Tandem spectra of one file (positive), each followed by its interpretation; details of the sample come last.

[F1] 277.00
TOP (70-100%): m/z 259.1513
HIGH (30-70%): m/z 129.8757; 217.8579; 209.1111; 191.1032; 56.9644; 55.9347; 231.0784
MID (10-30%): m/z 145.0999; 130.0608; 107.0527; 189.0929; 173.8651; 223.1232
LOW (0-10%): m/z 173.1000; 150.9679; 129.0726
Reads as inorganic or metal-containing ion. This scan alone may not settle the call. (p = 0.78). Elutes at 384 s.

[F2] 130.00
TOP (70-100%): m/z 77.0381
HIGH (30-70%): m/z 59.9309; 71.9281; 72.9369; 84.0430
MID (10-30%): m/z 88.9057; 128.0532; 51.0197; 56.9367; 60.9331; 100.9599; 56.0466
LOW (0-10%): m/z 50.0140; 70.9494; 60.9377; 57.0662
Reads as inorganic or metal-containing ion. This scan alone may not settle the call. (p = 0.78). Elutes at 384 s.

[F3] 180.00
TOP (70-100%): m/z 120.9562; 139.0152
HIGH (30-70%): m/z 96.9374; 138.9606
Reads as inorganic or metal-containing ion. This scan alone may not settle the call. (p = 0.78). Elutes at 384 s.

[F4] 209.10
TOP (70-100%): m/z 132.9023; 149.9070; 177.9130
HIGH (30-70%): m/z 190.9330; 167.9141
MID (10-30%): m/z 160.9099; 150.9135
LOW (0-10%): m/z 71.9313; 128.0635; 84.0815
Reads as inorganic or metal-containing ion. (p = 0.80). Elutes at 385 s.

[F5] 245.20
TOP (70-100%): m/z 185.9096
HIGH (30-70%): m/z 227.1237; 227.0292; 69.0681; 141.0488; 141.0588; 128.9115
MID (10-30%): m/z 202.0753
Reads as inorganic or metal-containing ion. This scan alone may not settle the call. (p = 0.78). Elutes at 385 s.

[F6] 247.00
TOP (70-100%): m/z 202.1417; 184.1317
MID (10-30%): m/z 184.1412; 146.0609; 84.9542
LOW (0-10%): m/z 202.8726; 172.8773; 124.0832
Reads as inorganic or metal-containing ion. This scan alone may not settle the call. (p = 0.78). Elutes at 385 s.

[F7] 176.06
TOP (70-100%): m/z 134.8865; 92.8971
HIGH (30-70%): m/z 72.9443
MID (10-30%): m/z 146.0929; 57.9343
Reads as inorganic or metal-containing ion. This scan alone may not settle the call. (p = 0.78). Elutes at 385 s.

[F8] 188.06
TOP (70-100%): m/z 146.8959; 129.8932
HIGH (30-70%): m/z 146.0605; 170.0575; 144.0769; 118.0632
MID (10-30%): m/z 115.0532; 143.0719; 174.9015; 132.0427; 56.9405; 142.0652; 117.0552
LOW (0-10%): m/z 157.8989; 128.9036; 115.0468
Reads as inorganic or metal-containing ion. This scan alone may not settle the call. (p = 0.78). Elutes at 385 s.

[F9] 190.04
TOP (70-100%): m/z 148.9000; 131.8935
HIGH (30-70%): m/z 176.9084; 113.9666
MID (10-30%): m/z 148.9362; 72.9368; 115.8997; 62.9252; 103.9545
Reads as inorganic or metal-containing ion. (p = 0.80). Elutes at 385 s.

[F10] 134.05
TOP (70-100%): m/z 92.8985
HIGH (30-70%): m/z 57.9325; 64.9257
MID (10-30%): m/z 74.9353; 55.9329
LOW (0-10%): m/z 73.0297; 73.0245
Reads as inorganic or metal-containing ion. (p = 0.80). Elutes at 386 s.

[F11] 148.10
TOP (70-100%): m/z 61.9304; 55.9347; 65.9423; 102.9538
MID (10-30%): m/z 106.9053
Reads as inorganic or metal-containing ion. This scan alone may not settle the call. (p = 0.78). Elutes at 386 s.

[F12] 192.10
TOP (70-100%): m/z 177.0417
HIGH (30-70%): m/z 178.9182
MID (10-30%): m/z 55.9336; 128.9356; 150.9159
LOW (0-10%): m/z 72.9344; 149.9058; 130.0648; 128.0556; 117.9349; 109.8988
Reads as inorganic or metal-containing ion. This scan alone may not settle the call. (p = 0.78). Elutes at 386 s.

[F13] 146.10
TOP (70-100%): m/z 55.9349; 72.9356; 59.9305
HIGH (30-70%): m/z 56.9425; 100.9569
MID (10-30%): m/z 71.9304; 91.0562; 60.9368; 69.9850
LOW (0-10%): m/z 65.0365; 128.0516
Reads as inorganic or metal-containing ion. (p = 0.80). Elutes at 386 s.

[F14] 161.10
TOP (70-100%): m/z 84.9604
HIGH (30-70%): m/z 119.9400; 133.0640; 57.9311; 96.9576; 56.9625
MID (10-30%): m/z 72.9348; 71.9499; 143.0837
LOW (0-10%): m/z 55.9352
Reads as inorganic or metal-containing ion. This scan alone may not settle the call. (p = 0.78) The spectrum may be mixed. Elutes at 386 s.

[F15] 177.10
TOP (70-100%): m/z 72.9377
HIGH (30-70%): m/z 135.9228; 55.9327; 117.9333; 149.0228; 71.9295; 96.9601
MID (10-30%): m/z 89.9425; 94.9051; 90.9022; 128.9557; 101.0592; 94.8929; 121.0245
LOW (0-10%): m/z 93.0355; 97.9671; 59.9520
Reads as inorganic or metal-containing ion. This scan alone may not settle the call. (p = 0.78). Elutes at 386 s.

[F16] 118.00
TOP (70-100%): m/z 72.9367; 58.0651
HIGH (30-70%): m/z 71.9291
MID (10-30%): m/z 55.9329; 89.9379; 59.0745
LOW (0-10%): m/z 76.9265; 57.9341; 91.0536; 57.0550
Reads as inorganic or metal-containing ion. (p = 0.80). Elutes at 386 s.

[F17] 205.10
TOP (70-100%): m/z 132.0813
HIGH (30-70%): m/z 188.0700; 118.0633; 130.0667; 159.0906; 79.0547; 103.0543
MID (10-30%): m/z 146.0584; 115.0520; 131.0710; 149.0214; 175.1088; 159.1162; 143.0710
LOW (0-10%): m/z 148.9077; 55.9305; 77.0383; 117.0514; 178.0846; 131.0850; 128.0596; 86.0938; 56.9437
Not annotated. Elutes at 387 s.

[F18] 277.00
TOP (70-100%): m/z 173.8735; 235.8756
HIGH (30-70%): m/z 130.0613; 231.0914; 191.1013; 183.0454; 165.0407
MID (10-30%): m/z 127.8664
Reads as inorganic or metal-containing ion. This scan alone may not settle the call. (p = 0.78). Elutes at 387 s.

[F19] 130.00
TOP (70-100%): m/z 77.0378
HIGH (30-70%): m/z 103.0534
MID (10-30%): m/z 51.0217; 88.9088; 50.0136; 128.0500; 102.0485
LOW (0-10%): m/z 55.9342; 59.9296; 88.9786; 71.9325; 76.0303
Reads as inorganic or metal-containing ion. This scan alone may not settle the call. (p = 0.78). Elutes at 387 s.

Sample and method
Sample origin: Mus musculus
Acquired on: ABI Sciex 5600 TripleTOF
Study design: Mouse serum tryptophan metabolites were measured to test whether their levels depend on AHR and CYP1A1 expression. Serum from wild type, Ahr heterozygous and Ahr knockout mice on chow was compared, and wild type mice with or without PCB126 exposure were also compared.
Treatment: PCB126
Genotype: wild type
Material: serum
Sample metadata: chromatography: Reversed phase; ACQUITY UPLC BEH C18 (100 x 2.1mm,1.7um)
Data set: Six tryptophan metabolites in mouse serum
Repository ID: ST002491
